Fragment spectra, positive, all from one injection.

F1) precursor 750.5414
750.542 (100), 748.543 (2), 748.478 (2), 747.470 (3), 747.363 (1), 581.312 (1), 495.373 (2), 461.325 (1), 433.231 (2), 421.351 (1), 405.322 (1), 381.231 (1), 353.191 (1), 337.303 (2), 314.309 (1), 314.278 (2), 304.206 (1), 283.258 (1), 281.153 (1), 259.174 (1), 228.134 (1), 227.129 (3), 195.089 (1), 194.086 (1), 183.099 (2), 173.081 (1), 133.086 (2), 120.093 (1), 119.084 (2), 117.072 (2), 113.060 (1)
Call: Ion formula probably C43H77NO7P+. RT 7.8 min.

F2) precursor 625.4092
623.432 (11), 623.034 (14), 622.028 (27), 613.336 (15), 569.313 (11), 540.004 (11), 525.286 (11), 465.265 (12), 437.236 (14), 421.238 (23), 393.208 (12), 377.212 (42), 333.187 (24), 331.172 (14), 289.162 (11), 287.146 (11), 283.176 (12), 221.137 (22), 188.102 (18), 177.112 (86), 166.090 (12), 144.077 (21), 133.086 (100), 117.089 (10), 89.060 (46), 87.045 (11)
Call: Ion formula probably C38H57O7+. RT 7.9 min.
Annotated peaks: m/z 87.045 C4H7O2+; m/z 283.176 C12H27O7+; m/z 333.187 C23H25O2+; m/z 377.212 C25H29O3+; m/z 393.208 C25H29O4+; m/z 421.238 C27H33O4+; m/z 465.265 C29H37O5+; m/z 525.286 C31H41O7+

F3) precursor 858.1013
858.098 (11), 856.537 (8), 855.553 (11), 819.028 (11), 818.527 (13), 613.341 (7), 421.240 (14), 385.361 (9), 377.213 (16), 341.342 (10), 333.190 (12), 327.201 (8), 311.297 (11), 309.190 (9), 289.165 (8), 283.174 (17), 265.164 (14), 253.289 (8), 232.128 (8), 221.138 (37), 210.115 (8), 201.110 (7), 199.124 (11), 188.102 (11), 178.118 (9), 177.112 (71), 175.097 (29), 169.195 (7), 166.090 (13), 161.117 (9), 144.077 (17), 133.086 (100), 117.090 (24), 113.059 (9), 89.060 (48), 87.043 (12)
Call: Fragments with one fitting formula: 169.195 C12H25+, 89.060 C4H9O2+, 87.043 C4H7O2+. No confident formula. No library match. RT 7.9 min.

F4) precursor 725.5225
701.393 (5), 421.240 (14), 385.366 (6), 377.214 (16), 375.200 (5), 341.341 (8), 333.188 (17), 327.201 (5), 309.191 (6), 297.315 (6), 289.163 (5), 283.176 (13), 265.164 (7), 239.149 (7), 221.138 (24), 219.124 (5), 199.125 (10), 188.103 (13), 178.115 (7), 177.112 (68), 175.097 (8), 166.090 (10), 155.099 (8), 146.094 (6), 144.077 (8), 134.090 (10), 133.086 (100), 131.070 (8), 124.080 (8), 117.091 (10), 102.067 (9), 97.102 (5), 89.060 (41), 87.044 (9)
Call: Fragments with one fitting formula: 89.060 C4H9O2+, 87.044 C4H7O2+. No confident formula. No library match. RT 8.0 min.

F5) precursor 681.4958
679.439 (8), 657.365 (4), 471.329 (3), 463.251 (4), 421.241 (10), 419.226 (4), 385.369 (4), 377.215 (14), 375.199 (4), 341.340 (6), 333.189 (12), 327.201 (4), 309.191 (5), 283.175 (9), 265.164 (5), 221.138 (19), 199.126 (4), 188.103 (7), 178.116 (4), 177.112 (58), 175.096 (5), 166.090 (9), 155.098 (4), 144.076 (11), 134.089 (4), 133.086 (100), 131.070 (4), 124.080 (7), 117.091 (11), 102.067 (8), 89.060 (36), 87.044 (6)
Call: Fragments with one fitting formula: 144.076 C5H10N3O2+, 89.060 C4H9O2+, 87.044 C4H7O2+. No confident formula. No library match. RT 8.1 min.

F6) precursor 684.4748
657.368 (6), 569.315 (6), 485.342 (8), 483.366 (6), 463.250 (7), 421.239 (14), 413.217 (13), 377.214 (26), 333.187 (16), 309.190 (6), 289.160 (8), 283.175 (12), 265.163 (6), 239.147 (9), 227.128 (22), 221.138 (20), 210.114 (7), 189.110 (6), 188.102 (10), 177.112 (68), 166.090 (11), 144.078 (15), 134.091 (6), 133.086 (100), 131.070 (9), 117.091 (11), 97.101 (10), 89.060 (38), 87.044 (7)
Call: Fragments with one fitting formula: 97.101 C7H13+, 89.060 C4H9O2+, 87.044 C4H7O2+. No confident formula. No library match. RT 8.1 min.

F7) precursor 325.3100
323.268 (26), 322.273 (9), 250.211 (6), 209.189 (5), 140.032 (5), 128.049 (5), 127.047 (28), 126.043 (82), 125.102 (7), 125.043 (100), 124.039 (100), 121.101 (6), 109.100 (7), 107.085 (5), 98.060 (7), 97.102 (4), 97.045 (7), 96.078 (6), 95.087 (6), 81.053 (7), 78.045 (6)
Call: Fragments with one fitting formula: 121.101 C9H13+, 107.085 C8H11+. No confident formula. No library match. RT 8.3 min.

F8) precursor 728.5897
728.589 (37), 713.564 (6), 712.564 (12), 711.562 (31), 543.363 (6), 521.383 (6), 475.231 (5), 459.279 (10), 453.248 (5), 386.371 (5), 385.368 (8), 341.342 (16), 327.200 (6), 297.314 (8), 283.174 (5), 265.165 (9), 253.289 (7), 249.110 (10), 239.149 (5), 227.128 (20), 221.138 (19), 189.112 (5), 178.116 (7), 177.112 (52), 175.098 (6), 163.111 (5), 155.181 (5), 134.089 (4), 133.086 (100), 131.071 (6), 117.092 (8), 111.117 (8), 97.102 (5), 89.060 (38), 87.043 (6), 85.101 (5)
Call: Tentatively CCCCCCCCCCCCCCCCCCOCCOCCOCCOCCOCCOCCOCCOCCOCCOCCO or a related isomer (C38H78O11, [M+NH4]+). Class: Organooxygen compounds. RT 8.4 min.
Annotated peaks: m/z 85.101 C6H13+; m/z 87.043 C4H7O2+; m/z 97.102 C7H13+; m/z 111.117 C8H15+; m/z 117.092 C6H13O2+; m/z 131.071 C6H11O3+; m/z 163.111 C11H15O+; m/z 189.112 C9H17O4+; m/z 227.128 C12H19O4+; m/z 239.149 C10H23O6+; m/z 253.289 C18H37+; m/z 265.165 C12H25O6+; m/z 283.174 C12H27O7+; m/z 297.314 C20H41O+; m/z 327.200 C14H31O8+; m/z 341.342 C22H45O2+; m/z 385.368 C24H49O3+; m/z 459.279 C20H43O11+; m/z 711.562 C38H79O11+ (NH3 lost); m/z 728.589 C38H82NO11+ (precursor)
Chance of each structure for C38H78O11 [M+NH4]+: 38% CCCCCCCCCCCCCCCCCCOCCOCCOCCOCCOCCOCCOCCOCCOCCOCCO; 62% something else

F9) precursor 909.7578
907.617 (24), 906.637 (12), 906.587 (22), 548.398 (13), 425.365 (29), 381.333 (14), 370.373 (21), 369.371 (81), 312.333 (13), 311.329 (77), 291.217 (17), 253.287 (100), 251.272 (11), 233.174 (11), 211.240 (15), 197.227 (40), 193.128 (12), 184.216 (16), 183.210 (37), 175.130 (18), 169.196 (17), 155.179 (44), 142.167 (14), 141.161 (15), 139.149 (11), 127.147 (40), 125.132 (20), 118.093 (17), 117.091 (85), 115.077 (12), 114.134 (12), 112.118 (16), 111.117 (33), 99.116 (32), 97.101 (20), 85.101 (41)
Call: Fragments with one fitting formula: 169.196 C12H25+, 155.179 C11H23+, 139.149 C10H19+, 125.132 C9H17+, 117.091 C6H13O2+, 111.117 C8H15+, 99.116 C7H15+, 97.101 C7H13+, 85.101 C6H13+. No confident formula. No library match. RT 8.5 min.

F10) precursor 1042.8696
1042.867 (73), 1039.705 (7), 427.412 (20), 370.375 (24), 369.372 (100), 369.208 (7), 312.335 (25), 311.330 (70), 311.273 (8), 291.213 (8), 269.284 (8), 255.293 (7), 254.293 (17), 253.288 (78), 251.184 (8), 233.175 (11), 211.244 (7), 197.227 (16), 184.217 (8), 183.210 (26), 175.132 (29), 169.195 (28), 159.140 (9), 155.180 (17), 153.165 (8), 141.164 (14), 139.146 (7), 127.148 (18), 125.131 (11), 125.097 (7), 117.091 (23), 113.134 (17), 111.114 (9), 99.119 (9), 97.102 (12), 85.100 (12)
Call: C57H120NO14+; most likely C57H116O14 as [M+NH4]+. No structure assigned. RT 8.6 min.
Annotated peaks: m/z 85.100 C6H13+; m/z 97.102 C7H13+; m/z 117.091 C6H13O2+; m/z 125.097 C8H13O+; m/z 127.148 C9H19+; m/z 141.164 C10H21+; m/z 155.180 C11H23+; m/z 169.195 C12H25+; m/z 175.132 C9H19O3+; m/z 183.210 C13H27+; m/z 197.227 C14H29+; m/z 233.175 C12H25O4+; m/z 251.184 C12H27O5+; m/z 253.288 C18H37+; m/z 269.284 C18H37O+; m/z 311.273 C23H35+; m/z 311.330 C21H43O+; m/z 369.372 C24H49O2+; m/z 427.412 C27H55O3+; m/z 1042.867 C57H120NO14+ (precursor)
Chance of each structure for C57H116O14 [M+NH4]+: 13% CCCCCCCCCCCCCCCCCCOCC(C)OCC(C)OCC(C)OCC(C)OCC(C)OCC(C)OCC(C)OCC(C)OCC(C)OCC(C)OCC(C)OCC(C)OCC(C)O (in silico); 3% CCCCCCCCCCCCCCCCCCOC(C)COC(C)COC(C)COC(C)COC(C)COC(C)COC(C)COC(C)COC(C)COC(C)COC(C)COC(C)COC(C)CO (in silico); 84% something else

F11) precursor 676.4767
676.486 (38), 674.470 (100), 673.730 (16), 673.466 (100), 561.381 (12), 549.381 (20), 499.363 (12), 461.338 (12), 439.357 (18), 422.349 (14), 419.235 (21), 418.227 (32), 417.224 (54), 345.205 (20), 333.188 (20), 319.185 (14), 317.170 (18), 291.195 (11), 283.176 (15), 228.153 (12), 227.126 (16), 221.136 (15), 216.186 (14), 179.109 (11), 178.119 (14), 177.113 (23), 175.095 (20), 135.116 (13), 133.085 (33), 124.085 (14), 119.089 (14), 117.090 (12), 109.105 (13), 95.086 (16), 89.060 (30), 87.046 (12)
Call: Fragments with one fitting formula: 135.116 C10H15+, 95.086 C7H11+, 89.060 C4H9O2+. No confident formula. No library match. RT 8.6 min.

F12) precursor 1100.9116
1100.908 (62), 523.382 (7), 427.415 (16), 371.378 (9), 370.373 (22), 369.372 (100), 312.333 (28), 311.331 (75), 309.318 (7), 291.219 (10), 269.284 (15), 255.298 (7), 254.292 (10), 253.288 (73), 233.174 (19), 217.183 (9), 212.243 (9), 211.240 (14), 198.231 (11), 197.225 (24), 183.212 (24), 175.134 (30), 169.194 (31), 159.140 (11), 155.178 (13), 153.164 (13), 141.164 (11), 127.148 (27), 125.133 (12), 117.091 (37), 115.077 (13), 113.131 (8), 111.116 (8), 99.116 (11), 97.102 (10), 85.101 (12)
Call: C60H126NO15+; most likely C60H122O15 as [M+NH4]+. No structure assigned. RT 9.0 min.
Annotated peaks: m/z 85.101 C6H13+; m/z 97.102 C7H13+; m/z 99.116 C7H15+; m/z 111.116 C8H15+; m/z 117.091 C6H13O2+; m/z 125.133 C9H17+; m/z 127.148 C9H19+; m/z 141.164 C10H21+; m/z 153.164 C11H21+; m/z 183.212 C13H27+; m/z 197.225 C14H29+; m/z 233.174 C12H25O4+; m/z 253.288 C18H37+; m/z 269.284 C18H37O+; m/z 311.331 C21H43O+; m/z 369.372 C24H49O2+; m/z 427.415 C27H55O3+; m/z 1100.908 C60H126NO15+ (precursor)
Chance of each structure for C60H122O15 [M+NH4]+: 13% CCCCCCCCCCCCCCCCCCOCC(C)OCC(C)OCC(C)OCC(C)OCC(C)OCC(C)OCC(C)OCC(C)OCC(C)OCC(C)OCC(C)OCC(C)OCC(C)OCC(C)O (in silico); 4% CCCCCCCCCCCCCCCCCCOC(C)COC(C)COC(C)COC(C)COC(C)COC(C)COC(C)COC(C)COC(C)COC(C)COC(C)COC(C)COC(C)COC(C)CO (in silico); 83% something else

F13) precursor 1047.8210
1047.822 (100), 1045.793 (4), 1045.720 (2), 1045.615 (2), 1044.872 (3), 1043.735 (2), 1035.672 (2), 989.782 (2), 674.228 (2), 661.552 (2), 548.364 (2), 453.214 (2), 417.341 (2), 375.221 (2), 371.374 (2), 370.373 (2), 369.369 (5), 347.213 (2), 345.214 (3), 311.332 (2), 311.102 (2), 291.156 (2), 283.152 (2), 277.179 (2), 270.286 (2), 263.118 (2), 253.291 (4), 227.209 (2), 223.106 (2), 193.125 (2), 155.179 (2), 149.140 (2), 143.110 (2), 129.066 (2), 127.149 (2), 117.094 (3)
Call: Ion formula probably C57H116NaO14+. This ion alone may not settle the call. RT 9.6 min.

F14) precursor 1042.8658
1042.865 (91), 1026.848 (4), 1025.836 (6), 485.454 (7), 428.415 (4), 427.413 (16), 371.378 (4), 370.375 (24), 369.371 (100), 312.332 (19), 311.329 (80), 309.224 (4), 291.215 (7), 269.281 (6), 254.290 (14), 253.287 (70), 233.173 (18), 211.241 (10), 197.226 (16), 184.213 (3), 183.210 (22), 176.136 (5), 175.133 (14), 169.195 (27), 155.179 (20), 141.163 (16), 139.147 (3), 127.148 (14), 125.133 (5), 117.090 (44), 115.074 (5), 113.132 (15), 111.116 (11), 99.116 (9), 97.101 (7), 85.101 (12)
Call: C57H120NO14+; most likely C57H116O14 as [M+NH4]+. No structure assigned. RT 9.9 min.
Annotated peaks: m/z 85.101 C6H13+; m/z 97.101 C7H13+; m/z 111.116 C8H15+; m/z 113.132 C8H17+; m/z 117.090 C6H13O2+; m/z 125.133 C9H17+; m/z 127.148 C9H19+; m/z 141.163 C10H21+; m/z 155.179 C11H23+; m/z 169.195 C12H25+; m/z 175.133 C9H19O3+; m/z 197.226 C14H29+; m/z 211.241 C15H31+; m/z 291.215 C15H31O5+; m/z 311.329 C21H43O+; m/z 369.371 C24H49O2+; m/z 427.413 C27H55O3+; m/z 485.454 C30H61O4+; m/z 1042.865 C57H120NO14+ (precursor)
Chance of each structure for C57H116O14 [M+NH4]+: 13% CCCCCCCCCCCCCCCCCCOCC(C)OCC(C)OCC(C)OCC(C)OCC(C)OCC(C)OCC(C)OCC(C)OCC(C)OCC(C)OCC(C)OCC(C)OCC(C)O (in silico); 3% CCCCCCCCCCCCCCCCCCOC(C)COC(C)COC(C)COC(C)COC(C)COC(C)COC(C)COC(C)COC(C)COC(C)COC(C)COC(C)COC(C)CO (in silico); 84% something else

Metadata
Organism or sample type: Homo sapiens
Instrument: maXis
Sample: material: hand skin swab; method: reverse phase C18, ESI positive, maXis Impact HD; clinical group: transplant recipients, chronic illness; extract: methanol 100%; treatment: immunosuppressant therapy after organ transplant; time: lab visit; side: Right
Study: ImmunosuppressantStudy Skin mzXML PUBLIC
